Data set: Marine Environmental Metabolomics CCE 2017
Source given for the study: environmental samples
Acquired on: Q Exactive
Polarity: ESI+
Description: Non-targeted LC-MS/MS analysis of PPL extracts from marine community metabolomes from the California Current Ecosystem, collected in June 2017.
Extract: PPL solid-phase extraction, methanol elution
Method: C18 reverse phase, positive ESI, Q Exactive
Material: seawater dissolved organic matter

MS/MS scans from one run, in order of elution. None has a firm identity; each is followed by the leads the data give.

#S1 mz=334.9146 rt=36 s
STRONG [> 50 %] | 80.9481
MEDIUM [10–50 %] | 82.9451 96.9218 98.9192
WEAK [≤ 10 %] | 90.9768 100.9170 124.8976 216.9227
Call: Reads as inorganic or metal-containing ion. Estimated probability 0.80.

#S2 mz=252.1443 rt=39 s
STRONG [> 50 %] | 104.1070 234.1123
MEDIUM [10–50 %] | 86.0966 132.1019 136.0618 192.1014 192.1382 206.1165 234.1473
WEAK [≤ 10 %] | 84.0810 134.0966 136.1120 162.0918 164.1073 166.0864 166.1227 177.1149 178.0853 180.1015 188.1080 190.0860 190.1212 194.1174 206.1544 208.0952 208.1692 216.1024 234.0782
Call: Fragments with one fitting formula: 136.0618 C5H6N5+, 132.1019 C6H14NO2+, 104.1070 C5H14NO+, 86.0966 C5H12N+, 84.0810 C5H10N+. Possible markers: 104.1070 (choline).

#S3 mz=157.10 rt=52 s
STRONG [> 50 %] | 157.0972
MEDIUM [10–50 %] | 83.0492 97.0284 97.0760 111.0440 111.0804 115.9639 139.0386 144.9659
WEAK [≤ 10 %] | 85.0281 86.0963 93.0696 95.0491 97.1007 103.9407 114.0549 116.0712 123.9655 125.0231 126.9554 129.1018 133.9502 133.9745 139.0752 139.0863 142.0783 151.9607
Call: Fragments with one fitting formula: 93.0696 C7H9+.

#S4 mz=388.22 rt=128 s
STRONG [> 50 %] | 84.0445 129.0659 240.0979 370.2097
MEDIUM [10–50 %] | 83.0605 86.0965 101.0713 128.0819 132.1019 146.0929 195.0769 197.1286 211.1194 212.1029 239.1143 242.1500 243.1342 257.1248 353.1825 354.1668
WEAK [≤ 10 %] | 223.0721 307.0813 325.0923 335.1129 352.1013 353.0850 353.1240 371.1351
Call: Fragments with one fitting formula: 132.1019 C6H14NO2+, 129.0659 C5H9N2O2+, 128.0819 C5H10N3O+, 101.0713 C4H9N2O+, 86.0965 C5H12N+, 84.0445 C4H6NO+, 83.0605 C4H7N2+. Possible markers: 86.0965 (leucine or isoleucine immonium), 84.0445 (glutamate or glutamine fragment).

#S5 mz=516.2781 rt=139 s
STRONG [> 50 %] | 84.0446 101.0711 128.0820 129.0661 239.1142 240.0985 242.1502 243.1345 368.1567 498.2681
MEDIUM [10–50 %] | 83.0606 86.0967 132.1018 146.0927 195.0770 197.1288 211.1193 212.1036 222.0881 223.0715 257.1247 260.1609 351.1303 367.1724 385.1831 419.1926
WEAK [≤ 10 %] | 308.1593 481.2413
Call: Fragments with one fitting formula: 146.0927 C5H12N3O2+, 129.0661 C5H9N2O2+, 128.0820 C5H10N3O+, 101.0711 C4H9N2O+, 86.0967 C5H12N+, 84.0446 C4H6NO+, 83.0606 C4H7N2+. Possible markers: 86.0967 (leucine or isoleucine immonium), 84.0446 (glutamate or glutamine fragment).

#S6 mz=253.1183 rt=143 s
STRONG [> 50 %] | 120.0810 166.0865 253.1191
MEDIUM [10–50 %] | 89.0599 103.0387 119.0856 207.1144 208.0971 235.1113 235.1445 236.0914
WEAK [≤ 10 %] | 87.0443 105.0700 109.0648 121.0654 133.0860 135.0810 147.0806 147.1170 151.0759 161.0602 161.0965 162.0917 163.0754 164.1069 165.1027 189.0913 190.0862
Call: Fragments with one fitting formula: 165.1027 C9H13N2O+, 147.1170 C11H15+, 135.0810 C9H11O+, 120.0810 C8H10N+, 119.0856 C9H11+, 109.0648 C7H9O+, 105.0700 C8H9+, 103.0387 C4H7O3+, 89.0599 C4H9O2+, 87.0443 C4H7O2+. Possible markers: 120.0810 (phenylalanine immonium).

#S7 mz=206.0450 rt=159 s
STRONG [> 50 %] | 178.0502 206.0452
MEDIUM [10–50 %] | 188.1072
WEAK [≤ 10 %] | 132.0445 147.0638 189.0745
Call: Unknown.

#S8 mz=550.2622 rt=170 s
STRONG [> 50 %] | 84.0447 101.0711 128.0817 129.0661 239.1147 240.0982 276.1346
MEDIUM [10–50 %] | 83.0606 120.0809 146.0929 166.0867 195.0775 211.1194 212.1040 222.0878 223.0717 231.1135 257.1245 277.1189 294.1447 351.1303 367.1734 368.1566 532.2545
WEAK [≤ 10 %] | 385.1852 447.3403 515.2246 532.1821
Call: Fragments with one fitting formula: 129.0661 C5H9N2O2+, 128.0817 C5H10N3O+, 120.0809 C8H10N+, 101.0711 C4H9N2O+, 84.0447 C4H6NO+, 83.0606 C4H7N2+. Possible markers: 120.0809 (phenylalanine immonium), 84.0447 (glutamate or glutamine fragment).

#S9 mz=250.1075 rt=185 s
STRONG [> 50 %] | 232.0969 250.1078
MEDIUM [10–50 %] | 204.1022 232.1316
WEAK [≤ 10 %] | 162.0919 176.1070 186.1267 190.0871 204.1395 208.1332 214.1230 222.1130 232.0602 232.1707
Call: No confident match or formula.

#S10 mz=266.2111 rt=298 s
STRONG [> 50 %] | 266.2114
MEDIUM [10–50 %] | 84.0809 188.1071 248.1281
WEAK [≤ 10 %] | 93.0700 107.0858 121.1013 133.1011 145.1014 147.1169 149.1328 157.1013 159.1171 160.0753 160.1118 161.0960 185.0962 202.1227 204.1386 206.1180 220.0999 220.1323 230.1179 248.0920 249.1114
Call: Fragments with one fitting formula: 149.1328 C11H17+, 147.1169 C11H15+, 133.1011 C10H13+, 121.1013 C9H13+, 93.0700 C7H9+, 84.0809 C5H10N+. Possible markers: 84.0809 (lysine or pipecolate immonium).

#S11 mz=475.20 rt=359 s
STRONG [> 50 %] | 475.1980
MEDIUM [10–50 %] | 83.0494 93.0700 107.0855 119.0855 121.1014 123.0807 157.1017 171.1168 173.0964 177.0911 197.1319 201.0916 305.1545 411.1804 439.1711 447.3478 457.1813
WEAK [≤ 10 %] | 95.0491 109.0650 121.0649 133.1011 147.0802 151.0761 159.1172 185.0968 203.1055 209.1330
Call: Fragments with one fitting formula: 171.1168 C13H15+, 159.1172 C12H15+, 151.0761 C9H11O2+, 133.1011 C10H13+, 123.0807 C8H11O+, 121.1014 C9H13+, 121.0649 C8H9O+, 119.0855 C9H11+, 109.0650 C7H9O+, 107.0855 C8H11+, 95.0491 C6H7O+, 93.0700 C7H9+, 83.0494 C5H7O+.

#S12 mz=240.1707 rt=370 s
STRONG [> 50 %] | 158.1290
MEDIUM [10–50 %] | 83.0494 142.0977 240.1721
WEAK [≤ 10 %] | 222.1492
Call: Fragments with one fitting formula: 158.1290 C7H16N3O+, 142.0977 C6H12N3O+, 83.0494 C5H7O+.

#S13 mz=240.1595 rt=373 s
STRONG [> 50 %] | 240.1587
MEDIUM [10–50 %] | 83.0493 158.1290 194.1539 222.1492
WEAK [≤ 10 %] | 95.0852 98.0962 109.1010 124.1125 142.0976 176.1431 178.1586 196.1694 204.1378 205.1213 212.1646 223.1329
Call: Fragments with one fitting formula: 124.1125 C8H14N+, 98.0962 C6H12N+, 83.0493 C5H7O+.

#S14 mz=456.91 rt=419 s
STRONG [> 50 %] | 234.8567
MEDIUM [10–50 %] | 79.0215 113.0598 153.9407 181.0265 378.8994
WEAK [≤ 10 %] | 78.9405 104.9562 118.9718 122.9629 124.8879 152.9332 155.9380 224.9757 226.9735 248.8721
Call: Reads as inorganic or metal-containing ion. Estimated probability 0.80.

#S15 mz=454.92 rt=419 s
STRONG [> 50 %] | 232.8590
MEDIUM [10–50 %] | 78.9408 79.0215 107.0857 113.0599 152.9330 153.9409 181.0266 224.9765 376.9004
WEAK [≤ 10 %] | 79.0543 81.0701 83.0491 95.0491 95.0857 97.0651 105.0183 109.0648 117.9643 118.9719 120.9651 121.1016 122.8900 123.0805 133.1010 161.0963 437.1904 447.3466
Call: Fragments with one fitting formula: 133.1010 C10H13+, 121.1016 C9H13+, 113.0599 C6H9O2+, 109.0648 C7H9O+, 107.0857 C8H11+.

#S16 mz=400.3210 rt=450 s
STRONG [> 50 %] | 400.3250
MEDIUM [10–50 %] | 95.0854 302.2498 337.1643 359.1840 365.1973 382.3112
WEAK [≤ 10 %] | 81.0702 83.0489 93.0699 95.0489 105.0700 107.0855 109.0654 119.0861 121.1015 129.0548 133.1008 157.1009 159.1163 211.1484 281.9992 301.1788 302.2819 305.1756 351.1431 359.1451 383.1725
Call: Fragments with one fitting formula: 159.1163 C12H15+, 133.1008 C10H13+, 129.0548 C6H9O3+, 121.1015 C9H13+, 119.0861 C9H11+, 109.0654 C7H9O+, 107.0855 C8H11+, 105.0700 C8H9+, 95.0854 C7H11+, 93.0699 C7H9+, 81.0702 C6H9+.

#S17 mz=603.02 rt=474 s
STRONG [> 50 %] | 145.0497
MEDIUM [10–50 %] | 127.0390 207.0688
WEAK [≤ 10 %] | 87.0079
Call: Fragments with one fitting formula: 127.0390 C6H7O3+, 87.0079 C3H3O3+.

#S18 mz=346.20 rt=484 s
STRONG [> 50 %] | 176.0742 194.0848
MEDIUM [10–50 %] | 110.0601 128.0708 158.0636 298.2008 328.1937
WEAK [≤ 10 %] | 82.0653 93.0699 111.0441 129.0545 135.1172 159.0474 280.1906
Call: Fragments with one fitting formula: 128.0708 C6H10NO2+, 110.0601 C6H8NO+.

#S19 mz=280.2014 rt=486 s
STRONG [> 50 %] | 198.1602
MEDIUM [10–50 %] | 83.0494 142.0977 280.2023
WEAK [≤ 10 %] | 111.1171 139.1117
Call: Fragments with one fitting formula: 142.0977 C6H12N3O+, 139.1117 C9H15O+, 111.1171 C8H15+, 83.0494 C5H7O+.
